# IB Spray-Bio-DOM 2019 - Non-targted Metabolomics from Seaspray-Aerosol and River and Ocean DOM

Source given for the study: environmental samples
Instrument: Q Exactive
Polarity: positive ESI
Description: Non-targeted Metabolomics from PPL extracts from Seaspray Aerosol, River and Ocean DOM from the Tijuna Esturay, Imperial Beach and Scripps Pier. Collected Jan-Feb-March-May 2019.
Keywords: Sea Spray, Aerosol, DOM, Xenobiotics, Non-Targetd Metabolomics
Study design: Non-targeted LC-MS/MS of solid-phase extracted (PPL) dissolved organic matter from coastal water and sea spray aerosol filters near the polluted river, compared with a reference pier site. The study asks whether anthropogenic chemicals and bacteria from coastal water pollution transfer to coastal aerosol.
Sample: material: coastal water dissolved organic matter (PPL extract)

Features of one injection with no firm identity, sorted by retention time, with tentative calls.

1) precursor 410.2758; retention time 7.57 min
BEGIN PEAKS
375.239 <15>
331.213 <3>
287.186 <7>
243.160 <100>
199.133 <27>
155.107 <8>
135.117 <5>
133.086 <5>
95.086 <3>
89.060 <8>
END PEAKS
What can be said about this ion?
Likely formula C19H36O8 ([M+NH4]+, ion C19H40NO8+). Much of the strong signal is not assigned to this ion.

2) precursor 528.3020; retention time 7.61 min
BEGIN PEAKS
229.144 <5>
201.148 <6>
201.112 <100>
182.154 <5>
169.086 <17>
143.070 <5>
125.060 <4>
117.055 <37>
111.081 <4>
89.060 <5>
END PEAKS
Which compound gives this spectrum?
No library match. Ranked ion formulas (unconfirmed): C23H46NO12+ 0.83. Top candidate: [M+NH4]+ of C23H42O12. Assuming C23H46NO12+: main product ions: 229.144 C12H21O4+, 201.148 C11H21O3+, 201.112 C10H17O4+, 182.154 C11H20NO+, 169.086 C9H13O3+, 143.070 C7H11O3+, 117.055 C5H9O3+, 89.060 C4H9O2+.

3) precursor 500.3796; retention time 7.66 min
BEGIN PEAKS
233.175 <14> C12H25O4+
201.112 <10> C10H17O4+
175.133 <42> C9H19O3+
169.122 <36> C10H17O2+
157.123 <13> C9H17O2+
133.086 <25>
125.096 <38> C8H13O+
117.091 <100> C6H13O2+
97.101 <24> C7H13+
89.060 <39> C4H9O2+
END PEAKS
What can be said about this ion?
Likely PPG (8), CC(O)COC(C)COC(C)COC(C)COC(C)COC(C)COC(C)COC(C)CO or a close isomer (C24H50O9, [M+NH4]+). This scan alone may not settle the call.
Ranked candidates for C24H50O9 [M+NH4]+: PPG (8), CC(O)COC(C)COC(C)COC(C)COC(C)COC(C)COC(C)COC(C)CO, p=0.19; not listed, p=0.81
